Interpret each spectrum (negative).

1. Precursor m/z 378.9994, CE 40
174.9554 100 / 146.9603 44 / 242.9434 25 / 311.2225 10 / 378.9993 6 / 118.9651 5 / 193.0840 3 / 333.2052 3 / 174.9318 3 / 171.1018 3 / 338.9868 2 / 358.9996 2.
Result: Reads as inorganic or metal-containing ion. Confidence 0.80. The spectrum may be mixed. Retention 7.1 min.

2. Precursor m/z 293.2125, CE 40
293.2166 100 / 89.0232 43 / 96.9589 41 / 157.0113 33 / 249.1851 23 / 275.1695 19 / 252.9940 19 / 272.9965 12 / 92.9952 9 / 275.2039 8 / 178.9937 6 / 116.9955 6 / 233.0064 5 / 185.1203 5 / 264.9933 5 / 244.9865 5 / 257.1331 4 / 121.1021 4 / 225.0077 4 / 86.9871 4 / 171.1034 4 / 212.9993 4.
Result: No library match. No confident formula. The spectrum may be mixed. Retention 7.1 min.

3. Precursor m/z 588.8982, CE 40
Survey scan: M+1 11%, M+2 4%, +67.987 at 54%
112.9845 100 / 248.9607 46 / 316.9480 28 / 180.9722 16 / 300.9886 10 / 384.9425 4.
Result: Reads as inorganic or metal-containing ion. Confidence 0.80. Retention 7.1 min.

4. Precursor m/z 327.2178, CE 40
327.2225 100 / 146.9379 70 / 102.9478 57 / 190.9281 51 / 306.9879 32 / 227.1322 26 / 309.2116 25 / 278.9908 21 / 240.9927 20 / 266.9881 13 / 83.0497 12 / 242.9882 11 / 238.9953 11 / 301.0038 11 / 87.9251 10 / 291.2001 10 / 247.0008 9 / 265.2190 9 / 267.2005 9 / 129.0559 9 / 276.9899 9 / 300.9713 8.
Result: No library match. No confident formula. The spectrum may be mixed. Retention 7.1 min.

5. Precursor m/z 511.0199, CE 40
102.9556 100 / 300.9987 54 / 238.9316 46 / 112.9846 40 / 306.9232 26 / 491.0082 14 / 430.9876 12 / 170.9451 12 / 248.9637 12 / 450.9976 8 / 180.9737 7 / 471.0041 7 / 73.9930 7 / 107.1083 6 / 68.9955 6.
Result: Reads as inorganic or metal-containing ion. Confidence 0.80. The spectrum may be mixed. Retention 7.1 min.

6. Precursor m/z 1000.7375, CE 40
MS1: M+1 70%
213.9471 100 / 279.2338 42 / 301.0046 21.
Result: Ion formula probably C59H103NO9P-. Much of the strong signal is not assigned to this ion. Retention 7.1 min.

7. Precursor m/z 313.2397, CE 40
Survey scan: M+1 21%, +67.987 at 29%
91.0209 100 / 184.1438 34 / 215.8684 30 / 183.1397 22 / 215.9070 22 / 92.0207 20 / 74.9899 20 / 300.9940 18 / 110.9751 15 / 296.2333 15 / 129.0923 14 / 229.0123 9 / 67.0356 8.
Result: Ion formula probably C18H33O4-. A better scan would help confirm this. Much of the strong signal is not assigned to this ion. Retention 7.1 min.

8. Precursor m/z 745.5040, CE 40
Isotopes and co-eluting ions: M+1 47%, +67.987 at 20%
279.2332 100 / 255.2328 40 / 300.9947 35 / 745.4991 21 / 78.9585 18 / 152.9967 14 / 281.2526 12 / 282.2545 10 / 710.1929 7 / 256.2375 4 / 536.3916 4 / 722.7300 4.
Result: Composition C40H74O10P-; not identified further. Retention 7.2 min.

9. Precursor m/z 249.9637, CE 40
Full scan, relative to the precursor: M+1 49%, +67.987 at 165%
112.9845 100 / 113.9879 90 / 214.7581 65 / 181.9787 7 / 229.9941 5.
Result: Reads as inorganic or metal-containing ion. Confidence 0.65. Retention 7.2 min.

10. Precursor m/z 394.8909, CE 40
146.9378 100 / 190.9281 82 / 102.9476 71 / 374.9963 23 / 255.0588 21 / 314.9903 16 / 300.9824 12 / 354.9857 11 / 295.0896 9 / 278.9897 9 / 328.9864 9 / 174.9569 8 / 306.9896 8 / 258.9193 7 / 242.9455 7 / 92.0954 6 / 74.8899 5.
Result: Reads as inorganic or metal-containing ion. Confidence 0.80. The spectrum may be mixed. Retention 7.2 min.

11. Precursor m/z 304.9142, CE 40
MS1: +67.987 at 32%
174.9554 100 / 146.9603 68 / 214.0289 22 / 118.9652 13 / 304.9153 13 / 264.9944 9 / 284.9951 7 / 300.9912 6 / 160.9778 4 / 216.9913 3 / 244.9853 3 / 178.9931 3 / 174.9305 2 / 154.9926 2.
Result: Reads as inorganic or metal-containing ion. Confidence 0.80. Retention 7.2 min.

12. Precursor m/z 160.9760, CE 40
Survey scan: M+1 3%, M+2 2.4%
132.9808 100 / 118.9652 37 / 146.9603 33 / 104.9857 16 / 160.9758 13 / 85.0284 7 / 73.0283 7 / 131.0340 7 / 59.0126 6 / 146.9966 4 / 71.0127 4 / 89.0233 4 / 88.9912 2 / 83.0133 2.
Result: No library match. No confident formula. Precursor loses CO to 132.9808, C2H2O to 118.9652. Retention 7.2 min.

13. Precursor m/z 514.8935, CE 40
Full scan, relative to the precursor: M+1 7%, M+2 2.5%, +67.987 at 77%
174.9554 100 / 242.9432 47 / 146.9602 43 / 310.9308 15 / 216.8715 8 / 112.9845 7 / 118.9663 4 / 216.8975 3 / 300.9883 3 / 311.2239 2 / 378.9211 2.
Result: Reads as inorganic or metal-containing ion. Confidence 0.80. Retention 7.2 min.

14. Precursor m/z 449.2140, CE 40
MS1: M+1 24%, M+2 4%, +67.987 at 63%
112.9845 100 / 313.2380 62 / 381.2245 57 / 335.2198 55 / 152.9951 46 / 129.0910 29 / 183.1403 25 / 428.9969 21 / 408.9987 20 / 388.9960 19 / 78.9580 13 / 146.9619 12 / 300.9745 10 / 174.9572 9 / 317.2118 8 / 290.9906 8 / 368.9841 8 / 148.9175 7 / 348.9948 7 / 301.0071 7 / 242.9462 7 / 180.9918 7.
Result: Ion formula probably C22H32F3O6-. Another ion of the same compound would help confirm this. Confidence 0.71. Retention 7.2 min.
Peak formulas, by exact mass: m/z 317.2118 C17H30FO4- (loss of C5H2F2O2); m/z 129.0910 C7H13O2-; m/z 112.9845 C2F3O2-

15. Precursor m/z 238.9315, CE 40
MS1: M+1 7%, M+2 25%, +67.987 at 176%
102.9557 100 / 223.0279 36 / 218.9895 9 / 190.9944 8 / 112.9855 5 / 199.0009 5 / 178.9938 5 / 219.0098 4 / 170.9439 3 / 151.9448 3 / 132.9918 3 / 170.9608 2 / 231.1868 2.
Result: Likely salt cluster ion: C3H3O6ClNa3-. Confidence 0.93. Retention 7.2 min.

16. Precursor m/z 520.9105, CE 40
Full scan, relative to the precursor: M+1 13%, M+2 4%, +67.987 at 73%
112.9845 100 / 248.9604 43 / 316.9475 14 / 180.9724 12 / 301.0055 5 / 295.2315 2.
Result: Reads as inorganic or metal-containing ion. Confidence 0.80. Retention 7.2 min.

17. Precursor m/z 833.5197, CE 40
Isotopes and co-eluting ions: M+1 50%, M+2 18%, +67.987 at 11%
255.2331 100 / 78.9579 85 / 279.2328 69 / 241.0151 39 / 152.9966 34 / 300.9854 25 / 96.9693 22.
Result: Composition C43H78O13P-; not identified further. Retention 7.2 min.

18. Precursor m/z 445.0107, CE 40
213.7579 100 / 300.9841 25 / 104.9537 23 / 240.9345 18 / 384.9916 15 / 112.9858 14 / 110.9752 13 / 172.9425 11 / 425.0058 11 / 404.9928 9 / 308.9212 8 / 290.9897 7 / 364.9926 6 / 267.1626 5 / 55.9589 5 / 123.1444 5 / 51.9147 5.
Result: Reads as inorganic or metal-containing ion. Confidence 0.65. The spectrum may be mixed. Retention 7.2 min.

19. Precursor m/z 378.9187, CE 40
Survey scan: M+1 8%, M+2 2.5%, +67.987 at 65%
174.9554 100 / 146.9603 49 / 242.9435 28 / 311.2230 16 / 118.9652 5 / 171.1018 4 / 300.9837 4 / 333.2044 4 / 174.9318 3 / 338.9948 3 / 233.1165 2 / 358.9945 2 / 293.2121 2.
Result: Reads as inorganic or metal-containing ion. Confidence 0.80. Retention 7.2 min.

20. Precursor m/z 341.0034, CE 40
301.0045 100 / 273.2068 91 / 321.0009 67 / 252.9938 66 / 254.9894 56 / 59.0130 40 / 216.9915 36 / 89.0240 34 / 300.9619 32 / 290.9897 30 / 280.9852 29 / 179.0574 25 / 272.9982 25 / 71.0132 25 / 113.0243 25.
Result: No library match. No confident formula. The spectrum may be mixed. Retention 7.2 min.

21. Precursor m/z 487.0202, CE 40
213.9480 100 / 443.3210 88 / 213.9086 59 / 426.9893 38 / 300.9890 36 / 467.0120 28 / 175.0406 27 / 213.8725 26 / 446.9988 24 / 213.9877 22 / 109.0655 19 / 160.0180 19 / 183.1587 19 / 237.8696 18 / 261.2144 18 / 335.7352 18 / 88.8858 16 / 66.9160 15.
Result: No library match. No confident formula. The spectrum may be mixed. Retention 7.2 min.

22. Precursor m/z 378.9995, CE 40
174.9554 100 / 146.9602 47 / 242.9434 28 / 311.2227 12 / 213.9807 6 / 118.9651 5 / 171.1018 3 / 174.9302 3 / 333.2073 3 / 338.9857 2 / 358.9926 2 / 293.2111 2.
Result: Reads as inorganic or metal-containing ion. Confidence 0.80. The spectrum may be mixed. Retention 7.2 min.

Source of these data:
Sample origin: Triticum aestivum
Instrument: Thermo Q Exactive HF-X Orbitrap
Strain: Zhengmai 7698
Method: negative polarity, C18
Extract: 80% methanol
Material: grain
Run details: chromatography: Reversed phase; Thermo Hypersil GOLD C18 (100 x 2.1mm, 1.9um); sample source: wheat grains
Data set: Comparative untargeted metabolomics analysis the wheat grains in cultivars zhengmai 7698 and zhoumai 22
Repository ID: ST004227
